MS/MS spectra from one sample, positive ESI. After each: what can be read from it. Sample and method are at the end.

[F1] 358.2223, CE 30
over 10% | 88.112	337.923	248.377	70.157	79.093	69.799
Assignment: Ion formula probably C18H32NO6+. A better scan would help confirm this. Much of the strong signal is not assigned to this ion. The spectrum may be mixed. Observed at 1742 s.

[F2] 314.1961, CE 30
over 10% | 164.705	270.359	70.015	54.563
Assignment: Ion formula probably C16H28NO5+. A better scan would help confirm this. Much of the strong signal is not assigned to this ion. The spectrum may be mixed. Observed at 1742 s.

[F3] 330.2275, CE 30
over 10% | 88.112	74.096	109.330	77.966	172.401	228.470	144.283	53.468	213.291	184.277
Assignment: Composition C17H32NO5+; not identified further. Much of the strong signal is not assigned to this ion. The spectrum may be mixed. Observed at 1740 s.

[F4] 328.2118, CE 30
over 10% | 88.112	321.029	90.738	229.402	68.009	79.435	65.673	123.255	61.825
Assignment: Ion formula probably C17H30NO5+. Much of the strong signal is not assigned to this ion. The spectrum may be mixed. Observed at 1740 s.

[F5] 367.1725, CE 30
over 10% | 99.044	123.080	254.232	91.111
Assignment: C17H28NaO7+; most likely C17H28O7 as [M+Na]+. No structure assigned. Another ion of the same compound would help confirm this. (p = 0.81) The spectrum may be mixed. Observed at 1741 s.
Peak formulas, by exact mass: 123.080 C8H11O+ | 99.044 C5H7O2+

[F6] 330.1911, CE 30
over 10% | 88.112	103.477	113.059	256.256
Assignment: Ion formula probably C16H28NO6+. (p = 0.85) The spectrum may be mixed. Observed at 1742 s.
Peak formulas, by exact mass: 113.059 C6H9O2+ | 88.112 C5H14N+

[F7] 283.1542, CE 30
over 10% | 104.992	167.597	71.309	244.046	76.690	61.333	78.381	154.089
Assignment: Ion formula probably C15H23O5+. Another ion of the same compound would help confirm this. Much of the strong signal is not assigned to this ion. The spectrum may be mixed. Observed at 1740 s.

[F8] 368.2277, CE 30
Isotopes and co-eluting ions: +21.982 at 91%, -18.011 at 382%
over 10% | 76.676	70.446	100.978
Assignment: Ion formula probably C16H34NO8+. Another ion of the same compound would help confirm this. Much of the strong signal is not assigned to this ion. Observed at 1742 s.

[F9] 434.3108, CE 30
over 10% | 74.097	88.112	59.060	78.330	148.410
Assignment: Ion formula probably C22H44NO7+. A better scan would help confirm this. (p = 0.88) The spectrum may be mixed. Observed at 1739 s.
Peak formulas, by exact mass: 88.112 C5H14N+ | 74.097 C4H12N+

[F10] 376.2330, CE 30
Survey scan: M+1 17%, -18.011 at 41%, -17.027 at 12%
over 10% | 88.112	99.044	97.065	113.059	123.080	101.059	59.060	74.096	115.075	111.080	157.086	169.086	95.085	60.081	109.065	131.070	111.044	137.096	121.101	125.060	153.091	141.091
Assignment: Ion formula probably C18H34NO7+. (p = 0.65). Observed at 1740 s.
Peak formulas, by exact mass: 169.086 C9H13O3+ | 157.086 C8H13O3+ | 153.091 C9H13O2+ | 141.091 C8H13O2+ | 137.096 C9H13O+ | 131.070 C6H11O3+ | 125.060 C7H9O2+ | 123.080 C8H11O+ | 121.101 C9H13+ | 115.075 C6H11O2+ | 113.059 C6H9O2+ | 111.080 C7H11O+ | 111.044 C6H7O2+ | 109.065 C7H9O+ | 101.059 C5H9O2+ | 99.044 C5H7O2+ | 97.065 C6H9O+ | 95.085 C7H11+

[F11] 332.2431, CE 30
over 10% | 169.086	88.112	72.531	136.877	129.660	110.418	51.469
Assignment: Ion formula probably C17H34NO5+. A better scan would help confirm this. Much of the strong signal is not assigned to this ion. The spectrum may be mixed. Observed at 1742 s.

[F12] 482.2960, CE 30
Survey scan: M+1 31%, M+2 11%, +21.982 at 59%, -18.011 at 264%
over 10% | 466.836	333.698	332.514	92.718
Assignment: Ion formula probably C22H44NO10+. Another ion of the same compound would help confirm this. Much of the strong signal is not assigned to this ion. Observed at 1740 s.

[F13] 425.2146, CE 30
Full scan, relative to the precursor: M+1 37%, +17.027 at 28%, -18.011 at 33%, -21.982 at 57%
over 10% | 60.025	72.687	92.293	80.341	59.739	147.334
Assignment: Ion formula probably C20H34NaO8+. Another ion of the same compound would help confirm this. Much of the strong signal is not assigned to this ion. Observed at 1739 s.

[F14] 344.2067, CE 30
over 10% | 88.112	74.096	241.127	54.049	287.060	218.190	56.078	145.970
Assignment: Ion formula probably C17H30NO6+. A better scan would help confirm this. Much of the strong signal is not assigned to this ion. The spectrum may be mixed. Observed at 1740 s.

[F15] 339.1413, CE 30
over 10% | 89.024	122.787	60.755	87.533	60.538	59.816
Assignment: Composition C15H24NaO7+; not identified further. Another ion of the same compound would help confirm this. Much of the strong signal is not assigned to this ion. The spectrum may be mixed. Observed at 1739 s.

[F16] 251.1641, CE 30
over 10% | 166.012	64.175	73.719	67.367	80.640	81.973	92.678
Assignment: Composition C15H23O3+; not identified further. A better scan would help confirm this. Much of the strong signal is not assigned to this ion. Observed at 1739 s.

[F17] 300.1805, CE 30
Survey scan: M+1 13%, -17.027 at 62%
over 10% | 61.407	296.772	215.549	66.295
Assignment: Ion formula probably C15H26NO5+. A better scan would help confirm this. Much of the strong signal is not assigned to this ion. Observed at 1740 s.

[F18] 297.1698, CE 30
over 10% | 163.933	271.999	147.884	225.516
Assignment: Ion formula probably C16H25O5+. A better scan would help confirm this. Much of the strong signal is not assigned to this ion. The spectrum may be mixed. Observed at 1741 s.

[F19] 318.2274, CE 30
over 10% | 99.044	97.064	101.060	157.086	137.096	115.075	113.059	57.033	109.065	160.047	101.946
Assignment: Ion formula probably C16H32NO5+. (p = 0.83) The spectrum may be mixed. Observed at 1740 s.
Peak formulas, by exact mass: 157.086 C8H13O3+ | 137.096 C9H13O+ | 115.075 C6H11O2+ | 113.059 C6H9O2+ | 109.065 C7H9O+ | 101.060 C5H9O2+ | 99.044 C5H7O2+ | 97.064 C6H9O+ | 57.033 C3H5O+

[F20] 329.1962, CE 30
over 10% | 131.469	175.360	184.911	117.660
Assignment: Ion formula probably C17H29O6+. Another ion of the same compound would help confirm this. Much of the strong signal is not assigned to this ion. The spectrum may be mixed. Observed at 1739 s.

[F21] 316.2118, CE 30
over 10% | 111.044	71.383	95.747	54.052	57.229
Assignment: Composition C16H30NO5+; not identified further. A better scan would help confirm this. Much of the strong signal is not assigned to this ion. The spectrum may be mixed. Observed at 1740 s.

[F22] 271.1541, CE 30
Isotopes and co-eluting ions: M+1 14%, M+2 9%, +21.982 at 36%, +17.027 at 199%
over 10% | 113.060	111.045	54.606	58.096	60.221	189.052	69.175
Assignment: Ion formula probably C14H23O5+. Another ion of the same compound would help confirm this. Much of the strong signal is not assigned to this ion. Observed at 1741 s.

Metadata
Species: Caenorhabditis elegans
Acquired on: Thermo Orbitrap ID-X Tribrid
Run details: genotype: wild type; material: whole worms (day 1 adults); method: positive mode lipidomics, C18; medium: NGM plates with OP50, 51 mM NaCl; time: day 1 adult; sample source: C.Elegans tissue
Dataset: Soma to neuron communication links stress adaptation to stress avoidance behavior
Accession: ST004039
